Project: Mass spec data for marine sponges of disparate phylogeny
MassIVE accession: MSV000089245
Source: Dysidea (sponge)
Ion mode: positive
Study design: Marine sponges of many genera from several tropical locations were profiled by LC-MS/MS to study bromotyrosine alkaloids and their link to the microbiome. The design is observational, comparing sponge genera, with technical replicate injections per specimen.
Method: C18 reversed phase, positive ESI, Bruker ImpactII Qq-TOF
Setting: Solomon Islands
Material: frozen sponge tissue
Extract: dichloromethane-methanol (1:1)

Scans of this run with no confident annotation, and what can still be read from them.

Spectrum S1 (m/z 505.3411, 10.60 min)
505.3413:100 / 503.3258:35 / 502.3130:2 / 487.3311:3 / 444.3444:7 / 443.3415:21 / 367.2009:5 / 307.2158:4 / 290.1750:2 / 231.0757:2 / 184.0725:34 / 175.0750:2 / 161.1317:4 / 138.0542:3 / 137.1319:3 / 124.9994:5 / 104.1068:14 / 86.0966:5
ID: Small ions: 161.1317 C12H17+, 137.1319 C10H17+, 104.1068 C5H14NO+, 86.0966 C5H12N+. Often a marker: 104.1068 (choline); isomers are possible.

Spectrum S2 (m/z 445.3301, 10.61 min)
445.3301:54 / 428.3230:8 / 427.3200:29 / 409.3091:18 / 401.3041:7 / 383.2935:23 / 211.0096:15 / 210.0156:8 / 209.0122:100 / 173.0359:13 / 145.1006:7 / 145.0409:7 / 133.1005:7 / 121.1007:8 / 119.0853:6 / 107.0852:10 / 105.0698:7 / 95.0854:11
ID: Losses from the precursor: H2O to 427.3200, 2 H2O to 409.3091. Ion formula C28H45O4+; adduct and structure open.

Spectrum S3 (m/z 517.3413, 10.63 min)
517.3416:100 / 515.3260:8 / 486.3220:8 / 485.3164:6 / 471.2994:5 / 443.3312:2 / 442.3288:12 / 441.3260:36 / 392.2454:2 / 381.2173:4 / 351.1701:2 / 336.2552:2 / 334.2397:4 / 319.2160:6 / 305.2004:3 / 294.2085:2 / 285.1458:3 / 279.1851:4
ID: Losses from the precursor: CH4O to 485.3164, C2H6O to 471.2994. Candidate ion formulas, none certain: C33H45N2O3+ (93% of fragment height).

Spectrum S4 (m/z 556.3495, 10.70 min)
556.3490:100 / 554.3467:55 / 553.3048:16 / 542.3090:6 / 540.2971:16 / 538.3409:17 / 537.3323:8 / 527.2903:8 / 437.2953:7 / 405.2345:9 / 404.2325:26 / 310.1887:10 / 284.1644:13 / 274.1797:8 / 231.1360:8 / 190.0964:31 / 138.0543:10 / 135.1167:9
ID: Losses from the precursor: H2O to 538.3409.

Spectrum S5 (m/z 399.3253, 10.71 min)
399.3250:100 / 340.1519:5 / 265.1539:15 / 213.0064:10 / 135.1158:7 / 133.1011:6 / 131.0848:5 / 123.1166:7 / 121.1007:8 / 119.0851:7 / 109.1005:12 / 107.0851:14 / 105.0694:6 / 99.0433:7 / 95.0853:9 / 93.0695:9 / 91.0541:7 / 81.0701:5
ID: Ion formula C27H43O2+; adduct and structure open.

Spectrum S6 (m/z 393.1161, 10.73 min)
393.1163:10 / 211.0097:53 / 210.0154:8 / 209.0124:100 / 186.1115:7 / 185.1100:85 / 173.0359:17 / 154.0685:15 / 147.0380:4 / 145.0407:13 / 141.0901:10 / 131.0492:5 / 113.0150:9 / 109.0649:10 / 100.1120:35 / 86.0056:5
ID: Small ions: 109.0649 C7H9O+, 100.1120 C6H14N+.

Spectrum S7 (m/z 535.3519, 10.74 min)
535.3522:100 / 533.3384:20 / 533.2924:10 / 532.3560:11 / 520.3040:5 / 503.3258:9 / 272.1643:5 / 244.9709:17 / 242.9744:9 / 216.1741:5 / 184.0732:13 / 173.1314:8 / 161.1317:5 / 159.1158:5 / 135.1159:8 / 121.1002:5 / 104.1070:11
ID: Losses from the precursor: CH4O to 503.3258. Small ions: 173.1314 C13H17+, 161.1317 C12H17+, 159.1158 C12H15+, 104.1070 C5H14NO+. Often a marker: 104.1070 (choline); isomers are possible.

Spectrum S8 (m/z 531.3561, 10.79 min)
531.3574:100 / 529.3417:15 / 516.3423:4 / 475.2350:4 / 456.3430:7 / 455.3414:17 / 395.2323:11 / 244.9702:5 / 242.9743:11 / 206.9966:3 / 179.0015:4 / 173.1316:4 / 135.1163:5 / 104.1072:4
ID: Small ions: 173.1316 C13H17+, 104.1072 C5H14NO+. Often a marker: 104.1072 (choline); isomers are possible. Candidate ion formulas, none certain: C26H51N4O5S+ (81% of fragment height).

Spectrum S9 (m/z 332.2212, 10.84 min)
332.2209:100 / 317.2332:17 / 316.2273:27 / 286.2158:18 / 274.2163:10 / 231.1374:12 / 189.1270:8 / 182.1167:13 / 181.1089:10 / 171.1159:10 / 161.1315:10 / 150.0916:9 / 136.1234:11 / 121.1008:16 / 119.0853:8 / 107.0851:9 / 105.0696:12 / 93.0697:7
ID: Losses from the precursor: CH2O2 to 286.2158. Ion formula C20H30NO3+; adduct and structure open.

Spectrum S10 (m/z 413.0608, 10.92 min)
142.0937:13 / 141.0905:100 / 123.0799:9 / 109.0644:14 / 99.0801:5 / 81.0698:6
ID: Small ions: 99.0801 C6H11O+, 81.0698 C6H9+. Candidate ion formulas, none certain: C19H13N2O9+ (82% of fragment height).

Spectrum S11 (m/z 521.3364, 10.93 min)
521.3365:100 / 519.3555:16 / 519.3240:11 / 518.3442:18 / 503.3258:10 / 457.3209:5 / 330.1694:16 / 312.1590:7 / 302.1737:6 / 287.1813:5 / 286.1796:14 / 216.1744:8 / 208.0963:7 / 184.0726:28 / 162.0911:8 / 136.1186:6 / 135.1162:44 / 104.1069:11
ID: Losses from the precursor: H2O to 503.3258, CH2O2 + H2O to 457.3209. Small ions: 104.1069 C5H14NO+. Often a marker: 104.1069 (choline); isomers are possible.

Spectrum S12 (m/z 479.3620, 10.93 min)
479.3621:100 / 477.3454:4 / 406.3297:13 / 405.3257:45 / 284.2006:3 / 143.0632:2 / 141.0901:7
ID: Best ion formula, uncertain: C31H47N2O2+.

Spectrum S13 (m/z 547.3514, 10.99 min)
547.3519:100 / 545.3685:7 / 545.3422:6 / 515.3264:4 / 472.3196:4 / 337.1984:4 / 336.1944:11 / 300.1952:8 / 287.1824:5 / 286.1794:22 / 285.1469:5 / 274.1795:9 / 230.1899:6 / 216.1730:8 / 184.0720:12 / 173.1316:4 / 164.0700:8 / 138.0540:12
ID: Losses from the precursor: CH4O to 515.3264, C2H5NO2 to 472.3196. Small ions: 173.1316 C13H17+.

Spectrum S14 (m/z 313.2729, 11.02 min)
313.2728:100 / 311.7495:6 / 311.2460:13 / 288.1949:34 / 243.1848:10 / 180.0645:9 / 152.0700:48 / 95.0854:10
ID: Ion formula C19H37O3+; adduct and structure open. This ion alone may not settle the call.

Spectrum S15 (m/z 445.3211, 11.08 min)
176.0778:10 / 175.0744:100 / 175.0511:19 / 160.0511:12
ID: Ion formula C30H41N2O+; adduct and structure open. This ion alone may not settle the call. Much of the strong signal is not assigned to this ion.
